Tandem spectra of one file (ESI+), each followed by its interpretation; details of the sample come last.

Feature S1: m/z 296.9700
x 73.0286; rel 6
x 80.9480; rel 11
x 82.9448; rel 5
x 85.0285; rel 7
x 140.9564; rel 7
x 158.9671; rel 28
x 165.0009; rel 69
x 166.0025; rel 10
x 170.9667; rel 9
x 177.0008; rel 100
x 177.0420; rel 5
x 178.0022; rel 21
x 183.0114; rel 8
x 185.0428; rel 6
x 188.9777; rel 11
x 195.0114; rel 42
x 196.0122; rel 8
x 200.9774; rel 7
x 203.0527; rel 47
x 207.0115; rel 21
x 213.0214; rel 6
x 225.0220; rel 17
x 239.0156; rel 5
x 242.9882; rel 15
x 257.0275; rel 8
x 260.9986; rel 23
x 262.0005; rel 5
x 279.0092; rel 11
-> Probably not a sample metabolite as such: calcium adduct ion, CaC5H9N2O8S+. Retention time: 15 s.

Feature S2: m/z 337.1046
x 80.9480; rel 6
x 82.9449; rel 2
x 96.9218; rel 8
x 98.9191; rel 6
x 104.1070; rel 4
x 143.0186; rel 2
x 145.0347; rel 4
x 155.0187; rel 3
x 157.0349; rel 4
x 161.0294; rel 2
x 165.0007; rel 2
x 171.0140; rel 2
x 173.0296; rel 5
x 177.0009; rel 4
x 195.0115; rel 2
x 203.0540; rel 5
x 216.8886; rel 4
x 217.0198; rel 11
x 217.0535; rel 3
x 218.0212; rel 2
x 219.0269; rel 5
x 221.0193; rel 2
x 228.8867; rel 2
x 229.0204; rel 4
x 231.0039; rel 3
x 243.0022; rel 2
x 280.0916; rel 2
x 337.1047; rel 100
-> Best ion formula, uncertain: C18H18NaO5+. This ion alone may not settle the call. Retention time: 15 s.

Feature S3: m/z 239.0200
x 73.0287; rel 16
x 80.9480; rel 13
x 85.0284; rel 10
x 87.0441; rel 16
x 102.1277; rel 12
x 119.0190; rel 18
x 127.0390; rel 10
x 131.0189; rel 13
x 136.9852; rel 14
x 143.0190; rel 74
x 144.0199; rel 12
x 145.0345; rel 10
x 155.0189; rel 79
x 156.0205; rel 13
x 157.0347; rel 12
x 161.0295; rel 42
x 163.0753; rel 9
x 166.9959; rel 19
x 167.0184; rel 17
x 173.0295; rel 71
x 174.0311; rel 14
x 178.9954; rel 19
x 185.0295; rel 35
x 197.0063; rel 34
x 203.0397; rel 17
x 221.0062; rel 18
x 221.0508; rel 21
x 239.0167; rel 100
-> Probably not a sample metabolite as such: calcium adduct ion, CaC13H11S+. Retention time: 15 s.

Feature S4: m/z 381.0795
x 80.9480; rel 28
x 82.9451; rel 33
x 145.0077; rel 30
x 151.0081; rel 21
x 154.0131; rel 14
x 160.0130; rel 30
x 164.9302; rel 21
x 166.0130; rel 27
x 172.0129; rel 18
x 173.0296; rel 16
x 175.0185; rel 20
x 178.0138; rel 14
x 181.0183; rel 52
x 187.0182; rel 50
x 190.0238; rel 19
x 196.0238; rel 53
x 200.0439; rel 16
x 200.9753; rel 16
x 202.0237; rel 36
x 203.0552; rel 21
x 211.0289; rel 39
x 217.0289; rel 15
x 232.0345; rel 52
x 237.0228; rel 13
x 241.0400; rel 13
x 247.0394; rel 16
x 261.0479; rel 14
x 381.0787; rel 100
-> Best ion formula, uncertain: C15H18NaO10+. This scan alone may not settle the call. Retention time: 16 s.

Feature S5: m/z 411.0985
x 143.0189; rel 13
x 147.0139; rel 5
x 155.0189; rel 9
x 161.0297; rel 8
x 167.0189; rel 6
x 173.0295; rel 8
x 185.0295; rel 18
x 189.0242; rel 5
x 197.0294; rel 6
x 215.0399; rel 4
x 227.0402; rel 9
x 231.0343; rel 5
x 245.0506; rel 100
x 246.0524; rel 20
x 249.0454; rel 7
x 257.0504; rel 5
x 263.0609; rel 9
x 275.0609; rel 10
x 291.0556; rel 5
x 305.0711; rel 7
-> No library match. Candidate ion formulas, none certain: C12H19N4O12+, score 0.21. Retention time: 16 s.

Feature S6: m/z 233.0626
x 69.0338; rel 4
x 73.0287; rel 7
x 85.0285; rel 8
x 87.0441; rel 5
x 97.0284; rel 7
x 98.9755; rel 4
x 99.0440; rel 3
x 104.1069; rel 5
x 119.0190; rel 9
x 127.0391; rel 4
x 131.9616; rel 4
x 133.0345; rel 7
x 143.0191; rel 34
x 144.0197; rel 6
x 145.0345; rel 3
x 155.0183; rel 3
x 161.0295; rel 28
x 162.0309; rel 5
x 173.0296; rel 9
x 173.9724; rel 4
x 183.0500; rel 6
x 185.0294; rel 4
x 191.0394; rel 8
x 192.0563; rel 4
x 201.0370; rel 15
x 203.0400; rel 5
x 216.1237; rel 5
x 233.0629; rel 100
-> Likely formula C7H14O7 ([M+Na]+, ion C7H14NaO7+). Retention time: 17 s.

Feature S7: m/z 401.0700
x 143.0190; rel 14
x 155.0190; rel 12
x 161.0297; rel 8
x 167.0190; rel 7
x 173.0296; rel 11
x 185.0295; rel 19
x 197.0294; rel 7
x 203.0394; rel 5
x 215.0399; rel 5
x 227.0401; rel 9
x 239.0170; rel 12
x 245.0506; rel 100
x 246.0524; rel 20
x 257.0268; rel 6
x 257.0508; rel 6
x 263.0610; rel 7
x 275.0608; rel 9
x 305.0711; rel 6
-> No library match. Candidate ion formulas, none certain: C10H18N4O11P+, score 0.20. Neutral losses: C6H10O5 to 239.0170. Retention time: 17 s.

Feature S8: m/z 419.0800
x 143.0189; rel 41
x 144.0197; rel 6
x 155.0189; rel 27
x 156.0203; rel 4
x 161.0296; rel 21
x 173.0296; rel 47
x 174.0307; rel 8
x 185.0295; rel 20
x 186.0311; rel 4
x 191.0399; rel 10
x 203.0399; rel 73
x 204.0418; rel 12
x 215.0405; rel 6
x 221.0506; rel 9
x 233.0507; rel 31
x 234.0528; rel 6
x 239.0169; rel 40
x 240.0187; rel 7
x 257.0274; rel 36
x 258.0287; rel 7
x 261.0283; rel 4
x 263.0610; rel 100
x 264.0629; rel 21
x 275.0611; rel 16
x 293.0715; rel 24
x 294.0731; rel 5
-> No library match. Formula: undetermined. Neutral losses: C6H10O5 to 257.0274, C6H12O6 to 239.0169. Retention time: 17 s.

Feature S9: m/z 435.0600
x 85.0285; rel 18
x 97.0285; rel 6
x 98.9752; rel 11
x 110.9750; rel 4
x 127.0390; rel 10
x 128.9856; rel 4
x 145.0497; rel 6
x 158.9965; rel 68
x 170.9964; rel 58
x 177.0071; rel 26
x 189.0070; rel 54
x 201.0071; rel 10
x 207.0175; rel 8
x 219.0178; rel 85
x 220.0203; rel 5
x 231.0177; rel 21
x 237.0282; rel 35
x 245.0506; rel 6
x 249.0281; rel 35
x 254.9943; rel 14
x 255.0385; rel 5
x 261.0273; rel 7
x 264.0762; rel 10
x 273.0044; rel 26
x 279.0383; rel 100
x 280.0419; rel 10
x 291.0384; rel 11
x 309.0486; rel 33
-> Likely metal adduct ion. Retention time: 18 s.

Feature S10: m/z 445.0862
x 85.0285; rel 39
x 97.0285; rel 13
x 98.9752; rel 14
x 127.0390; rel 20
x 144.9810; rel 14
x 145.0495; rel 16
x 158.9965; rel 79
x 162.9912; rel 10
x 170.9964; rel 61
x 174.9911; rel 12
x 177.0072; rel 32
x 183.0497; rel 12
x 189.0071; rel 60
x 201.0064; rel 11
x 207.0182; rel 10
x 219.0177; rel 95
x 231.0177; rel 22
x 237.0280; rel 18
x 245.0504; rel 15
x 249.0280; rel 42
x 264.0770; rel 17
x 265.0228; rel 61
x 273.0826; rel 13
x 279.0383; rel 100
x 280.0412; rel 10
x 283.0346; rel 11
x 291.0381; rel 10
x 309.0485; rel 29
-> Likely metal adduct ion. Retention time: 18 s.

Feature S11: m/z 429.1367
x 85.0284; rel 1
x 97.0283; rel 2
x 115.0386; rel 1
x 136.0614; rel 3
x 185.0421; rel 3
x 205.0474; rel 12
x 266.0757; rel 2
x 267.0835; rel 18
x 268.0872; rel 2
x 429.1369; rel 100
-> [M+Na]+ of C17H26O11; a weak lead is COc1cc(C(O)C(O)CO)cc(OC)c1OC1OC(CO)C(O)C(O)C1O or something close to it. Likely class: Organooxygen compounds. Retention time: 20 s.
Candidates for C17H26O11 [M+Na]+, with the chance of each: COc1cc(C(O)C(O)CO)cc(OC)c1OC1OC(CO)C(O)C(O)C1O (69%); not listed (31%)
Peak formulas, by exact mass: 85.0284 C4H5O2+; 97.0283 C5H5O2+; 115.0386 C5H7O3+; 185.0421 C6H10NaO5+; 205.0474 C9H10NaO4+; 266.0757 C11H15NaO6+•; 267.0835 C11H16NaO6+ (loss of C6H10O5); 429.1369 C17H26NaO11+ precursor

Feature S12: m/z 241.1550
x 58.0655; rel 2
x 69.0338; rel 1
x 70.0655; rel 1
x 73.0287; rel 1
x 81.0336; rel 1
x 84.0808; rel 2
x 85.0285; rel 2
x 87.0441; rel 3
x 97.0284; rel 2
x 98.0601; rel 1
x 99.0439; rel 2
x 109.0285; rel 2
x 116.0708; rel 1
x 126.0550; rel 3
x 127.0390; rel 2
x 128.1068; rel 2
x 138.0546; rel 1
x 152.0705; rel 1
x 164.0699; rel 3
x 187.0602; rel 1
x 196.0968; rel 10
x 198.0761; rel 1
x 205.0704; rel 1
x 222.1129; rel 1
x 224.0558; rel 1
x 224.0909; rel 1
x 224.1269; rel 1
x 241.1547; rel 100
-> Best ion formula, uncertain: C12H21N2O3+. Retention time: 20 s.
Peak formulas, by exact mass: 58.0655 C3H8N+ (loss of C9H13NO3); 69.0338 C4H5O+ (loss of C8H16N2O2); 70.0655 C4H8N+ (loss of C8H13NO3); 73.0287 C3H5O2+ (loss of C9H16N2O); 81.0336 C5H5O+ (loss of C7H16N2O2); 84.0808 C5H10N+ (loss of C7H11NO3); 85.0285 C4H5O2+ (loss of C8H16N2O); 87.0441 C4H7O2+ (loss of C8H14N2O); 97.0284 C5H5O2+ (loss of C7H16N2O); 98.0601 C5H8NO+ (loss of C7H13NO2); 99.0439 C5H7O2+ (loss of C7H14N2O); 109.0285 C6H5O2+ (loss of C6H16N2O); 116.0708 C5H10NO2+ (loss of C7H11NO); 126.0550 C6H8NO2+ (loss of C6H13NO); 127.0390 C6H7O3+ (loss of C6H14N2); 128.1068 C7H14NO+ (loss of C5H7NO2); 138.0546 C7H8NO2+ (loss of C5H13NO); 152.0705 C8H10NO2+ (loss of C4H11NO); 164.0699 C9H10NO2+ (loss of C3H11NO); 196.0968 C10H14NO3+ (loss of C2H7N); 224.1269 C12H18NO3+ (loss of NH3); 241.1547 C12H21N2O3+ precursor

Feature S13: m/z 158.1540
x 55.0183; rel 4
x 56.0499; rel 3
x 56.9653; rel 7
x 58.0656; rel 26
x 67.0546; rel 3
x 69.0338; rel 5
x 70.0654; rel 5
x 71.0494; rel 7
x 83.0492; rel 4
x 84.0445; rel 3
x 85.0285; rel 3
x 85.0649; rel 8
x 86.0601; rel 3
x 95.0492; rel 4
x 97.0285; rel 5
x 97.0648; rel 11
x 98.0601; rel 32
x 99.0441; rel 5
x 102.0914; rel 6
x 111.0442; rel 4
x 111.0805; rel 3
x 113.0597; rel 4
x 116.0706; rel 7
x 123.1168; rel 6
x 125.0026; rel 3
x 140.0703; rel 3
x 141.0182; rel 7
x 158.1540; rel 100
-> Best ion formula, uncertain: C9H20NO+. Retention time: 21 s.

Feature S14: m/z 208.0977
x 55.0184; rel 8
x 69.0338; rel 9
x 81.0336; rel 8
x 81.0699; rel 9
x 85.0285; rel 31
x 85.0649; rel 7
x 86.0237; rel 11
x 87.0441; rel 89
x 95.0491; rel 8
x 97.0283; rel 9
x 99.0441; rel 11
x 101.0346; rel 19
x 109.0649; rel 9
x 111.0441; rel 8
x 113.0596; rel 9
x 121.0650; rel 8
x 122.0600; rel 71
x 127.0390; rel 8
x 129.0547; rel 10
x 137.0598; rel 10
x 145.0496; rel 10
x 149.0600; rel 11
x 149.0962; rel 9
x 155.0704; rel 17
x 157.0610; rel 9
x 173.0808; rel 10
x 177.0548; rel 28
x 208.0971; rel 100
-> Composition C11H14NO3+; not identified further. This scan alone may not settle the call. Retention time: 21 s.
Peak formulas, by exact mass: 55.0184 C3H3O+ (loss of C8H11NO2); 69.0338 C4H5O+ (loss of C7H9NO2); 81.0336 C5H5O+ (loss of C6H9NO2); 81.0699 C6H9+ (loss of C5H5NO3); 85.0285 C4H5O2+ (loss of C7H9NO); 85.0649 C5H9O+ (loss of C6H5NO2); 86.0237 C3H4NO2+ (loss of C8H10O); 87.0441 C4H7O2+ (loss of C7H7NO); 95.0491 C6H7O+ (loss of C5H7NO2); 97.0283 C5H5O2+ (loss of C6H9NO); 99.0441 C5H7O2+ (loss of C6H7NO); 109.0649 C7H9O+ (loss of C4H5NO2); 111.0441 C6H7O2+ (loss of C5H7NO); 113.0596 C6H9O2+ (loss of C5H5NO); 121.0650 C8H9O+ (loss of C3H5NO2); 122.0600 C7H8NO+ (loss of C4H6O2); 127.0390 C6H7O3+ (loss of C5H7N); 129.0547 C6H9O3+ (loss of C5H5N); 137.0598 C8H9O2+ (loss of C3H5NO); 149.0600 C9H9O2+ (loss of C2H5NO); 155.0704 C8H11O3+ (loss of C3H3N); 177.0548 C10H9O3+ (loss of CH5N); 208.0971 C11H14NO3+ precursor

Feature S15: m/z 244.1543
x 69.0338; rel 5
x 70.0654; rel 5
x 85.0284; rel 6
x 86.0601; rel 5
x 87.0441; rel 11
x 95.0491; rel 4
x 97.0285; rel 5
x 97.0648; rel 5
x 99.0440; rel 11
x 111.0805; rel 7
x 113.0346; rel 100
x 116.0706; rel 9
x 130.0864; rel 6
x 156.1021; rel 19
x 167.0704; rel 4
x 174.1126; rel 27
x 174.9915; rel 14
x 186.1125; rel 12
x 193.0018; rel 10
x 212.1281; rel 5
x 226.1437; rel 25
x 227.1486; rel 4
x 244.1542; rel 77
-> Composition C12H22NO4+; not identified further. This scan alone may not settle the call. Retention time: 21 s.

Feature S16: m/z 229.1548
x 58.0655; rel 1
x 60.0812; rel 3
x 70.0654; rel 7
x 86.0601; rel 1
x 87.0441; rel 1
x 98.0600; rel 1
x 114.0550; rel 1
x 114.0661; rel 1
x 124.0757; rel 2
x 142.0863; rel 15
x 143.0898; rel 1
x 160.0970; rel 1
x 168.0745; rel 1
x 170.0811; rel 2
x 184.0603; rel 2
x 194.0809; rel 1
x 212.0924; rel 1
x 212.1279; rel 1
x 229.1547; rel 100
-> Likely Tmap, CC(C(=O)N1CCCC1C(=O)[O-])[N+](C)(C)C (C11H21N2O3, [M]+). Retention time: 22 s.
Candidates for C11H20N2O3 [M]+, with the chance of each: Tmap, CC(C(=O)N1CCCC1C(=O)[O-])[N+](C)(C)C (78%); not listed (22%)
Peak formulas, by exact mass: 58.0655 C3H8N+ (loss of C8H13NO3); 60.0812 C3H10N+ protonated trimethylamine; 70.0654 C4H8N+ pyrrolinium (proline/pyrrolidine immonium); 86.0601 C4H8NO+ (loss of C7H13NO2); 87.0441 C4H7O2+ (loss of C7H14N2O); 98.0600 C5H8NO+ (loss of C6H13NO2); 114.0550 C5H8NO2+ (loss of C6H13NO); 124.0757 C7H10NO+ (loss of C4H11NO2); 142.0863 C7H12NO2+ (loss of C4H9NO); 160.0970 C7H14NO3+ (loss of C4H7N); 170.0811 C8H12NO3+ (loss of C3H9N); 212.1279 C11H18NO3+ (loss of NH3); 229.1547 C11H21N2O3+ precursor

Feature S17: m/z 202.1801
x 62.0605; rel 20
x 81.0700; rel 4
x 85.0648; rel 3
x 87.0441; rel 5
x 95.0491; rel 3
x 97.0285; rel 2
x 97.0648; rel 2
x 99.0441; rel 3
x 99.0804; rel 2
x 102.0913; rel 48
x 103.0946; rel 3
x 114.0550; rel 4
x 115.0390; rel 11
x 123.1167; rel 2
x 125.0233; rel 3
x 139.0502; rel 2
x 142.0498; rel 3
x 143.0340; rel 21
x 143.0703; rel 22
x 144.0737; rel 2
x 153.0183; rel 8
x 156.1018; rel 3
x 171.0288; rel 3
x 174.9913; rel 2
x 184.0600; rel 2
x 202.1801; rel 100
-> Tentatively 4-Hydroxy-1-(2-hydroxyethyl)-2,2,6,6-tetramethylpiperidine, CC1(C)CC(O)CC(C)(C)N1CCO (C11H23NO2, [M+H]+). Retention time: 22 s.
Candidates for C11H23NO2 [M+H]+, with the chance of each: 4-Hydroxy-1-(2-hydroxyethyl)-2,2,6,6-tetramethylpiperidine, CC1(C)CC(O)CC(C)(C)N1CCO (52%); not listed (48%)
Peak formulas, by exact mass: 62.0605 C2H8NO+ (loss of C9H16O); 81.0700 C6H9+ (loss of C5H15NO2); 85.0648 C5H9O+ (loss of C6H15NO); 87.0441 C4H7O2+ (loss of C7H17N); 95.0491 C6H7O+ (loss of C5H17NO); 97.0648 C6H9O+ (loss of C5H15NO); 99.0441 C5H7O2+ (loss of C6H17N); 99.0804 C6H11O+ (loss of C5H13NO); 102.0913 C5H12NO+ (loss of C6H12O); 123.1167 C9H15+ (loss of C2H9NO2); 202.1801 C11H24NO2+ precursor

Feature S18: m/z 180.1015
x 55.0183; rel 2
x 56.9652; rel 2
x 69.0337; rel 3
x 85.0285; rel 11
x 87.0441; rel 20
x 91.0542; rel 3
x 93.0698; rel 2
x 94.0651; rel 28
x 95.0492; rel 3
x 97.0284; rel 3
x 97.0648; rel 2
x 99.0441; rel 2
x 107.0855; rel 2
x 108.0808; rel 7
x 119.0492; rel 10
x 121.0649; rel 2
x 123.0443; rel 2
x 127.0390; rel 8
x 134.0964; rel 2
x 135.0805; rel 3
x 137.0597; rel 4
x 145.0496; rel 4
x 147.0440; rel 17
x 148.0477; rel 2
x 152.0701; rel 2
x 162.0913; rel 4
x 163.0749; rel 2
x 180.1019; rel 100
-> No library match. Candidate ion formulas, none certain: C10H14NO2+, score 0.82. The first would be C10H13NO2 as [M+H]+. Under C10H14NO2+: assigned ions: 163.0749 C10H11O2+, 162.0913 C10H12NO+, 152.0701 C8H10NO2+, 137.0597 C8H9O2+, 134.0964 C9H12N+, 123.0443 C7H7O2+, 121.0649 C8H9O+, 119.0492 C8H7O+, 108.0808 C7H10N+, 107.0855 C8H11+, 99.0441 C5H7O2+, 97.0648 C6H9O+, 97.0284 C5H5O2+, 95.0492 C6H7O+, 94.0651 C6H8N+, 93.0698 C7H9+, 91.0542 C7H7+, 87.0441 C4H7O2+, 85.0285 C4H5O2+, 69.0337 C4H5O+, 55.0183 C3H3O+. Neutral losses: H2O to 162.0913. Retention time: 22 s.

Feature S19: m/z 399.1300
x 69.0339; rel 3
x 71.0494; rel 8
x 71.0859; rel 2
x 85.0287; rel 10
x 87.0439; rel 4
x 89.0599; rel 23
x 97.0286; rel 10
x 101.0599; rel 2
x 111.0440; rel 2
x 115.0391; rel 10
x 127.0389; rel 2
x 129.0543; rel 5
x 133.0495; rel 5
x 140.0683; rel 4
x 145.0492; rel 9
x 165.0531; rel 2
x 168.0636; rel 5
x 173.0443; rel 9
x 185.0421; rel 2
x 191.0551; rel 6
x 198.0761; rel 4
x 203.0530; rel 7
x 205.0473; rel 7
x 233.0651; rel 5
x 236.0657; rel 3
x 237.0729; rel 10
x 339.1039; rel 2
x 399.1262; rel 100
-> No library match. Candidate ion formulas, none certain: C19H19N4O6+, score 0.21. Small ions: 115.0391 C5H7O3+, 89.0599 C4H9O2+, 87.0439 C4H7O2+, 85.0287 C4H5O2+, 71.0859 C5H11+. Retention time: 23 s.

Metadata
Organism or sample type: Homo sapiens
Acquired on: Q Exactive
Time: day 2
Method: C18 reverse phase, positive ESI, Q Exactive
Extract: ethanol-water (9:1)
Material: oral cavity swab
